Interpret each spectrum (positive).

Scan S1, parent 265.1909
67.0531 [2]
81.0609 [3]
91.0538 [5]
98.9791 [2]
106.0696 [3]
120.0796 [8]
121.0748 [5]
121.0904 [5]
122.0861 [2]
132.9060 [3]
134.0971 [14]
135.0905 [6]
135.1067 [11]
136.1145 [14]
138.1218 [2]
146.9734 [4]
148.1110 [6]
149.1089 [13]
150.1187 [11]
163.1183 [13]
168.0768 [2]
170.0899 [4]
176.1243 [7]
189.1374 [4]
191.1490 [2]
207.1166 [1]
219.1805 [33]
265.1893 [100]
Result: Low-mass fragments fit 134.0971 C9H12N+, 91.0538 C7H7+. Often a marker: 91.0538 (benzyl or tropylium); isomers are possible. Retention time: 13.3 min.

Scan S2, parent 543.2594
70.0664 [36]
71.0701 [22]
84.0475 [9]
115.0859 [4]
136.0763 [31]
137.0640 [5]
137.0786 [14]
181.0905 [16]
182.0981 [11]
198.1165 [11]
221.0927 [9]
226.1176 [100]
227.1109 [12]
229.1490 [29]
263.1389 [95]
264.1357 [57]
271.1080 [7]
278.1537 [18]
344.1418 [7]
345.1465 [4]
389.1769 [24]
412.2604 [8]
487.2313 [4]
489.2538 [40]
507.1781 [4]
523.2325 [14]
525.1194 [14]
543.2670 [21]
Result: Tentative composition C31H35N4O5+. Likely class: Benzene and substituted derivatives. Retention time: 13.5 min.
Peak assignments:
543.2670 C31H35N4O5+ precursor
489.2538 C28H33N4O4+ loss of C3H2O
389.1769 C25H25O4+ loss of C6H10N4O
278.1537 C19H20NO+
271.1080 C15H15N2O3+
264.1357 C13H18N3O3+
263.1389 C14H19N2O3+
226.1176 C10H16N3O3+
221.0927 C11H13N2O3+
198.1165 C13H14N2+•
136.0763 C8H10NO+
115.0859 C5H11N2O+

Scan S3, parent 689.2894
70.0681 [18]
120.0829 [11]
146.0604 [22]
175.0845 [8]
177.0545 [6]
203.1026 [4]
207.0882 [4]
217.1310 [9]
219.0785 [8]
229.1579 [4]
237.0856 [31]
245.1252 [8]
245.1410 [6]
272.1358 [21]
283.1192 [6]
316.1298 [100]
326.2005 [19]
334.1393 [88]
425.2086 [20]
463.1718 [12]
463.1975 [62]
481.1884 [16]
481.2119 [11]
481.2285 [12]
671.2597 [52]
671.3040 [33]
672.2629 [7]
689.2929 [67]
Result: Ranked ion formulas (unconfirmed): C34H45N2O13+ (score 0.20, explains 83%). Retention time: 13.5 min.

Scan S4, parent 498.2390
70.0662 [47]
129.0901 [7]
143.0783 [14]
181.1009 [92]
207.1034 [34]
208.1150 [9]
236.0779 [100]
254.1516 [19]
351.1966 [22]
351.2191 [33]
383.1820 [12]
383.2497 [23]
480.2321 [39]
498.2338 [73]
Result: Ranked ion formulas (unconfirmed): C25H37N3NaO4S+ (score 0.13, explains 100%). Losses from the precursor: H2O to 480.2321. Low-mass fragments fit 70.0662 C4H8N+. Often a marker: 70.0662 (proline immonium); isomers are possible. Retention time: 13.4 min.

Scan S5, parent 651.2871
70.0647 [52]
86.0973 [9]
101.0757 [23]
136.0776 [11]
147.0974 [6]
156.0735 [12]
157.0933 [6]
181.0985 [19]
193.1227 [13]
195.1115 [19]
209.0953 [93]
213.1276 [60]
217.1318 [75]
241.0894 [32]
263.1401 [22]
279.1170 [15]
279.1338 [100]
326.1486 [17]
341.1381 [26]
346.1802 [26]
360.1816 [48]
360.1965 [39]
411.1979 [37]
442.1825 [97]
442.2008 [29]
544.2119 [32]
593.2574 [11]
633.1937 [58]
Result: Low-mass fragments fit 86.0973 C5H12N+, 70.0647 C4H8N+. Often a marker: 70.0647 (proline immonium); isomers are possible. Retention time: 13.4 min.

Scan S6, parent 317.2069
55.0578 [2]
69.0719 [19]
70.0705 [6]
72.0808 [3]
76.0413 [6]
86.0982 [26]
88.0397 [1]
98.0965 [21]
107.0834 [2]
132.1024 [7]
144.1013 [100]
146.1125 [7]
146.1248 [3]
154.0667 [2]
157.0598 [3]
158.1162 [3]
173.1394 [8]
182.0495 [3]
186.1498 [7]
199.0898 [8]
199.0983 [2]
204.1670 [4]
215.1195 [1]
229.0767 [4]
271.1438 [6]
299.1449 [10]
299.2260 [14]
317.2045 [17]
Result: Tentative composition C15H29N2O5+. The call may need more than this one scan. Retention time: 13.4 min.
Peak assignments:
317.2045 C15H29N2O5+ precursor
186.1498 C10H20NO2+ loss of C5H9NO3
144.1013 C7H14NO2+ loss of C8H15NO3
132.1024 C6H14NO2+ loss of C9H15NO3
98.0965 C6H12N+

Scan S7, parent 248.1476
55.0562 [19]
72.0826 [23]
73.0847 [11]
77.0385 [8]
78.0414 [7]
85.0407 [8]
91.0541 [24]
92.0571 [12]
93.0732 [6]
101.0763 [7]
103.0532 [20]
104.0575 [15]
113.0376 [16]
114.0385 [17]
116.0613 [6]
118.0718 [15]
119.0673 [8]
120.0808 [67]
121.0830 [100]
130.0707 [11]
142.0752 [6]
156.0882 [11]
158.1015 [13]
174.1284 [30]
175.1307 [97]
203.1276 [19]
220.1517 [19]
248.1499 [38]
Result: Losses from the precursor: CH3NO to 203.1276. Low-mass fragments fit 174.1284 C12H16N+, 120.0808 C8H10N+, 91.0541 C7H7+, 85.0407 C3H5N2O+, 77.0385 C6H5+. Often a marker: 120.0808 (phenylalanine immonium), 91.0541 (benzyl or tropylium); isomers are possible. Retention time: 13.3 min.

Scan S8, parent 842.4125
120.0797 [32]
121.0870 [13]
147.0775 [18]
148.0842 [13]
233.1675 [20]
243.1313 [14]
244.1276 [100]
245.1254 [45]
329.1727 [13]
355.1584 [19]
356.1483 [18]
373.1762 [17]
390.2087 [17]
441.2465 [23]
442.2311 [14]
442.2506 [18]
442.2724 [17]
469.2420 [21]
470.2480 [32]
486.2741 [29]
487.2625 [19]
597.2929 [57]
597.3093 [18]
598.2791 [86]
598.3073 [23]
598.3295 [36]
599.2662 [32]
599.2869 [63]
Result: Low-mass fragments fit 121.0870 C5H13O3+. Retention time: 13.7 min.

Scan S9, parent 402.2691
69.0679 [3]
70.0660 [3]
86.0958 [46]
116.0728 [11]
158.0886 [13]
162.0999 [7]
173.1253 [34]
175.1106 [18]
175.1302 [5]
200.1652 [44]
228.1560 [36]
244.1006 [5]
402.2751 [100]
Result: Low-mass fragments fit 86.0958 C5H12N+, 70.0660 C4H8N+. Often a marker: 86.0958 (leucine or isoleucine immonium); isomers are possible. Retention time: 13.4 min.

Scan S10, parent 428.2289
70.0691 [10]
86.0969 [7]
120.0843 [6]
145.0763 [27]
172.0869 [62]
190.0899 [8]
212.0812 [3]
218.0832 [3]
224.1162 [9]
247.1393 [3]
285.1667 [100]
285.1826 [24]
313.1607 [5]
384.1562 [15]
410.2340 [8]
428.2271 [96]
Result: Low-mass fragments fit 145.0763 C9H9N2+, 86.0969 C5H12N+. Retention time: 13.4 min.

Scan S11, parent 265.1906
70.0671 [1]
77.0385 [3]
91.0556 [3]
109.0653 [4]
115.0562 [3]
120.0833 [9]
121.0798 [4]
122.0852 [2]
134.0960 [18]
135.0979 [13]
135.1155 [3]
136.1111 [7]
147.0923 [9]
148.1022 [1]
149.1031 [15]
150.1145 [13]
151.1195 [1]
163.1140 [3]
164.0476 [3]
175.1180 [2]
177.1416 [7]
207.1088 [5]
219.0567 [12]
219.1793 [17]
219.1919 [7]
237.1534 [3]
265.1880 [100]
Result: Low-mass fragments fit 134.0960 C9H12N+, 77.0385 C6H5+. Retention time: 13.7 min.

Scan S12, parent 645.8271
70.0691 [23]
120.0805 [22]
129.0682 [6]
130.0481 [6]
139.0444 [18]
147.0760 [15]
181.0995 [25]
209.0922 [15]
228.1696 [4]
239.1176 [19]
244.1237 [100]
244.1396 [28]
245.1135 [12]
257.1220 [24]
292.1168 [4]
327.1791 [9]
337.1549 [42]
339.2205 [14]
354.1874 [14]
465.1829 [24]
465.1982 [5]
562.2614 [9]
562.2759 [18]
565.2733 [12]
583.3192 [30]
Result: Low-mass fragments fit 147.0760 C5H11N2O3+, 120.0805 C8H10N+. Often a marker: 120.0805 (phenylalanine immonium); isomers are possible. Retention time: 13.6 min.

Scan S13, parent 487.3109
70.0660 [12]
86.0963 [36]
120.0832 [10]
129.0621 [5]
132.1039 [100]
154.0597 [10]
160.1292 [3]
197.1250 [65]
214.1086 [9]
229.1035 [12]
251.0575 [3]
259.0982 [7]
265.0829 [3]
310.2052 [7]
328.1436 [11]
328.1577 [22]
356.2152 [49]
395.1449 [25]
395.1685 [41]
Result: Low-mass fragments fit 86.0963 C5H12N+, 70.0660 C4H8N+. Often a marker: 86.0963 (leucine or isoleucine immonium); isomers are possible. Retention time: 13.3 min.

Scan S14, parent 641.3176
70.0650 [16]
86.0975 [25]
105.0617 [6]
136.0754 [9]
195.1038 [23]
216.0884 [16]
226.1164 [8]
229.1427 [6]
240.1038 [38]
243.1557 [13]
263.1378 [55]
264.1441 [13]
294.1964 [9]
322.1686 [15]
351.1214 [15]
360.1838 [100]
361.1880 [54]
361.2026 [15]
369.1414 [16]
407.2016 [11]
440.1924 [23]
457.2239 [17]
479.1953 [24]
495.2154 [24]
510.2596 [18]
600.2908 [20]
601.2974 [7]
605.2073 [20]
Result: Low-mass fragments fit 86.0975 C5H12N+, 70.0650 C4H8N+. Often a marker: 86.0975 (leucine or isoleucine immonium), 70.0650 (proline immonium); isomers are possible. Retention time: 13.4 min.

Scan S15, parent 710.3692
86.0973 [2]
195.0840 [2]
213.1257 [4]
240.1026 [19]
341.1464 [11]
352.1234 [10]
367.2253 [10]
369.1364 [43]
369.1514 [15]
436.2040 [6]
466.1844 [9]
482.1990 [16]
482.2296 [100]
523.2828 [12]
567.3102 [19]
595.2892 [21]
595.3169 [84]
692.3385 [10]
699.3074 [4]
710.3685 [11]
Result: Ranked ion formulas (unconfirmed): C43H52NO8+ (score 0.11, explains 93%). Retention time: 13.7 min.

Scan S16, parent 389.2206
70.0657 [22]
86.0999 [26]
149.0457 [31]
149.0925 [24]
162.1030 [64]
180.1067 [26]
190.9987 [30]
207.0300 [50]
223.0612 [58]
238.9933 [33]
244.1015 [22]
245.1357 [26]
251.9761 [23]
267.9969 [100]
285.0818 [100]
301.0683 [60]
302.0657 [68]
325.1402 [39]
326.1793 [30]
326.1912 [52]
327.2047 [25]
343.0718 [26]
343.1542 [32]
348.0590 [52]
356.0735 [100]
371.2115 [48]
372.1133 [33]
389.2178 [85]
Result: Losses from the precursor: H2O to 371.2115. Low-mass fragments fit 70.0657 C4H8N+. Often a marker: 70.0657 (proline immonium); isomers are possible. Retention time: 13.3 min.

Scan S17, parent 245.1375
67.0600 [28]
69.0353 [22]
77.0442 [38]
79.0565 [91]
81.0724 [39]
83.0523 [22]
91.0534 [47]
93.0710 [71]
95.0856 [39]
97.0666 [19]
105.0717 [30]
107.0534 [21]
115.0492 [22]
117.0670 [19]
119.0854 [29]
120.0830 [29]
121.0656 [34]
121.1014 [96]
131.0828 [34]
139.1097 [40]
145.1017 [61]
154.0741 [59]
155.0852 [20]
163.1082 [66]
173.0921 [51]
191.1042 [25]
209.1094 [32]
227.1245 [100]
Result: Losses from the precursor: C3H9NO2 to 154.0741. Low-mass fragments fit 173.0921 C7H13N2O3+, 145.1017 C11H13+, 121.1014 C9H13+, 119.0854 C9H11+, 95.0856 C7H11+, 93.0710 C7H9+. Retention time: 13.5 min.

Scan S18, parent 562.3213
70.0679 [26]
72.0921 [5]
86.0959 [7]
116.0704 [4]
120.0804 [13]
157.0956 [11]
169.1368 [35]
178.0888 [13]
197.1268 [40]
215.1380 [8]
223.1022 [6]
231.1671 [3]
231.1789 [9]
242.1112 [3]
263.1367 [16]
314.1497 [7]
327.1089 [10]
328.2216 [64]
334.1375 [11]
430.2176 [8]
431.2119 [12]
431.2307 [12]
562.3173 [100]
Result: Low-mass fragments fit 120.0804 C8H10N+, 116.0704 C5H10NO2+, 86.0959 C5H12N+. Often a marker: 120.0804 (phenylalanine immonium); isomers are possible. Retention time: 13.7 min.

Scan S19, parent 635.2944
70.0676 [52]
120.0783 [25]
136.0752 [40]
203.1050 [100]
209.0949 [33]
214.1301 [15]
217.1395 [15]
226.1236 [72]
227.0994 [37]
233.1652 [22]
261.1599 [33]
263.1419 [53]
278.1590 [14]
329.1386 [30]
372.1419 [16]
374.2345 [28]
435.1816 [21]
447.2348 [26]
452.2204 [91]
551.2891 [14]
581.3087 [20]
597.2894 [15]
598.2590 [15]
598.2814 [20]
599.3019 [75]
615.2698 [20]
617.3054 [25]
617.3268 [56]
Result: No confident match or formula. Retention time: 13.4 min.

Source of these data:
Source given for the study: vinegar
Mass spectrometer: Agilent 5977B,  TripleTOF5600
Material: commercial vinegar
Title: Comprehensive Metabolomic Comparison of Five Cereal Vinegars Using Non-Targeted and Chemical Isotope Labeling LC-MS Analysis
Keywords: GC-MS, LC-MS
Repository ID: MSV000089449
